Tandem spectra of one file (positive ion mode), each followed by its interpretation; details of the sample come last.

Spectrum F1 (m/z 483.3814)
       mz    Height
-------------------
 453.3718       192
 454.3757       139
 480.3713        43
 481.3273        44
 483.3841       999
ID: Losses from the precursor: CH2O to 453.3718. Ion formula C30H52NaO3+; adduct and structure open. This scan alone may not settle the call. Elutes at 520 s.

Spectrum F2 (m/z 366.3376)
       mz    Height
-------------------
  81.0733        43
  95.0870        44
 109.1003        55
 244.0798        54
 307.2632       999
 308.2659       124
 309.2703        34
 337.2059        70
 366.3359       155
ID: Losses from the precursor: C3H9N to 307.2632. Ion formula C23H44NO2+; adduct and structure open. This scan alone may not settle the call. Confidence 0.95. Elutes at 446 s.

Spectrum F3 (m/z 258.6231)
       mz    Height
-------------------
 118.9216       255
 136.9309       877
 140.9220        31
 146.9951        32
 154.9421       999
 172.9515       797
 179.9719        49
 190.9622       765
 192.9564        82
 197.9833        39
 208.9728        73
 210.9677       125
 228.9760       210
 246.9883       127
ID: Reads as inorganic or metal-containing ion. Confidence 0.80. Elutes at 401 s.

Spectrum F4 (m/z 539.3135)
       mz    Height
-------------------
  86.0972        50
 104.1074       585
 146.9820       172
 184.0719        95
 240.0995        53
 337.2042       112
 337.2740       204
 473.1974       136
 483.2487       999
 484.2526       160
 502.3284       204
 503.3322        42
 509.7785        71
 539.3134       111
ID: Small ions: 104.1074 C5H14NO+, 86.0972 C5H12N+. Often a marker: 104.1074 (choline); isomers are possible. No formula scored well. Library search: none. Elutes at 410 s.

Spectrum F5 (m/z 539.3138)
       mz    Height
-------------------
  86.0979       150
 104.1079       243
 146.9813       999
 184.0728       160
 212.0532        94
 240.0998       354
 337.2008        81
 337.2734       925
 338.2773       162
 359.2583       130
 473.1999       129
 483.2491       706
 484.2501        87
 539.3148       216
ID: Losses from the precursor: C4H8 to 483.2491. Small ions: 104.1079 C5H14NO+. Often a marker: 104.1079 (choline); isomers are possible. No formula scored well. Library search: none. Elutes at 404 s.

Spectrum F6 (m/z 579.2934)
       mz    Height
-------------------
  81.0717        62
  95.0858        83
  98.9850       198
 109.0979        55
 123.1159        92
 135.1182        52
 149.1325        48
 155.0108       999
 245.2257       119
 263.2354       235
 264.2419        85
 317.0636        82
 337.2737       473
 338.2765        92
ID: Best ion formula, uncertain: C27H48O11P+. Confidence 0.80. Elutes at 398 s.

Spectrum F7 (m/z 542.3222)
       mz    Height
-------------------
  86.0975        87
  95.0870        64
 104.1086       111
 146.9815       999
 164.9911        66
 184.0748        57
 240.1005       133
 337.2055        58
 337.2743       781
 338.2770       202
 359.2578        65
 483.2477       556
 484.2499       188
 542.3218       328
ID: Losses from the precursor: C3H9N to 483.2477. C26H50NNaO7P+; most likely C26H50NO7P as [M+Na]+. No structure assigned. Confidence 0.98. Elutes at 404 s.

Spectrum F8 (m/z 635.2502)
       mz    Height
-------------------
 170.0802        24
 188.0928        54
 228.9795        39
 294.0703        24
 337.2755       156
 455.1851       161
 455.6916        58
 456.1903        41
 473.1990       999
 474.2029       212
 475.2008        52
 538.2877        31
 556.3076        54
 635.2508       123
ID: Losses from the precursor: C6H10O5 to 473.1990, C6H12O6 to 455.1851. No formula scored well. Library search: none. Elutes at 398 s.

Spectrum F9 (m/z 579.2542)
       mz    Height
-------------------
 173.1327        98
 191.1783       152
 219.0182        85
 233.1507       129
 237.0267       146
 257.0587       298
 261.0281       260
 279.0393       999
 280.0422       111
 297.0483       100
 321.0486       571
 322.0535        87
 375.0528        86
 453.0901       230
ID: Small ions: 173.1327 C13H17+. No formula scored well. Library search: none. Elutes at 307 s.

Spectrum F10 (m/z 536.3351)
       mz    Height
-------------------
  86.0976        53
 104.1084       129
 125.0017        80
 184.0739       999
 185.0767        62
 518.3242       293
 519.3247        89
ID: Losses from the precursor: H2O to 518.3242. C26H51NO8P+; most likely C26H50NO8P as [M+H]+. No structure assigned. Class: Glycerophospholipids. Confidence 0.80. Elutes at 348 s.

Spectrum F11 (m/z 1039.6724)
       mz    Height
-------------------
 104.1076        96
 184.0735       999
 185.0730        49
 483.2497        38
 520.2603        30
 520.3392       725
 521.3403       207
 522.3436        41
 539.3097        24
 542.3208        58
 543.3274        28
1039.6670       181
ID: Best ion formula, uncertain: C52H101N2O14P2+. Confidence 0.84. Elutes at 405 s.

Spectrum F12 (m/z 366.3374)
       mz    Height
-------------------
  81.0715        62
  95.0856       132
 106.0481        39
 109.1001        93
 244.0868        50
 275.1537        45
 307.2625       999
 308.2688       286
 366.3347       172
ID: Losses from the precursor: C3H9N to 307.2625. Ion formula C23H44NO2+; adduct and structure open. This scan alone may not settle the call. Confidence 0.95. Elutes at 449 s.

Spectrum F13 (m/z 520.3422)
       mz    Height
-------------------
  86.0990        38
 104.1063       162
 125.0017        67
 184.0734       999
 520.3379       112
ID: C26H51NO7P+; most likely C26H50NO7P as [M+H]+. No structure assigned. Class: Glycerophospholipids. Confidence 0.97. Elutes at 522 s.

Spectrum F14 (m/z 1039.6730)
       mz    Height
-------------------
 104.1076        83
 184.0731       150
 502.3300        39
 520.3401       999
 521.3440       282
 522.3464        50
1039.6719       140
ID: Best ion formula, uncertain: C52H101N2O14P2+. Some main peaks are unassigned, so the spectrum may be mixed. Elutes at 411 s.

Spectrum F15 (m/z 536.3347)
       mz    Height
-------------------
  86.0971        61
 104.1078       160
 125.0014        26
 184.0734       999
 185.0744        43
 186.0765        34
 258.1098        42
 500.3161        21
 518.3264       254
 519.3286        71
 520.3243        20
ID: Assigned ions: 518.3264 C26H49NO7P+, 184.0734 C5H15NO4P+, 104.1078 C5H14NO+. C26H51NO8P+; most likely C26H50NO8P as [M+H]+. No structure assigned. Class: Glycerophospholipids. Confidence 0.80. Elutes at 347 s.

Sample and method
Source given for the study: food metagenome
Instrument: maXis
Extract: ethanol-water
Method: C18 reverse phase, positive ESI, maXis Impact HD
Material: food
Dataset: GFOP - Food - Plate1-26;28
